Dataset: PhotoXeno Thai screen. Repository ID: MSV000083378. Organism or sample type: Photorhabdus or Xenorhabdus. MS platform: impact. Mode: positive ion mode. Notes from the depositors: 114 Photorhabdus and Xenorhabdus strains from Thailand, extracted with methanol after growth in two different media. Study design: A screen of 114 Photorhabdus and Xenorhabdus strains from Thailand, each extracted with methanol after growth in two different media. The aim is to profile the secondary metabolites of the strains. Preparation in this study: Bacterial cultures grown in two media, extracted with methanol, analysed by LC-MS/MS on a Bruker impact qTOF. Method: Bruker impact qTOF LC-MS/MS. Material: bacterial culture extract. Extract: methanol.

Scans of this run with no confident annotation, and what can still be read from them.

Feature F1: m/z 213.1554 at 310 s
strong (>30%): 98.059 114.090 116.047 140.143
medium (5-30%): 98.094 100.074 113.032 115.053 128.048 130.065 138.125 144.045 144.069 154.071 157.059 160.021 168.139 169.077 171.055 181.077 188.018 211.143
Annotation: Losses from the precursor: C2H5NO2 to 138.125. By mass alone: 140.143 C9H18N+, 113.032 C4H5N2O2+, 98.094 C6H12N+.

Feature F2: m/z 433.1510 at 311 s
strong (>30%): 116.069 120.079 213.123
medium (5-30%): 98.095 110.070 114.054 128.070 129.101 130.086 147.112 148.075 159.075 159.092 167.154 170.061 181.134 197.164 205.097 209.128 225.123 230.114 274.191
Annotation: By mass alone: 167.154 C10H19N2+, 116.069 C5H10NO2+, 98.095 C6H12N+. Ranked ion formulas (unconfirmed): C20H25N4O5S+ (score 0.15, explains 100%).

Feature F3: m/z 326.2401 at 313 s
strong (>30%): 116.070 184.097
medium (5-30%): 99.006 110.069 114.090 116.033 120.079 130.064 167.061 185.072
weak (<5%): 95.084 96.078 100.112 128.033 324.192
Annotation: By mass alone: 116.070 C5H10NO2+, 116.033 C4H6NO3+. Ranked ion formulas (unconfirmed): C17H32N3O3+ (score 0.26, explains 90%).
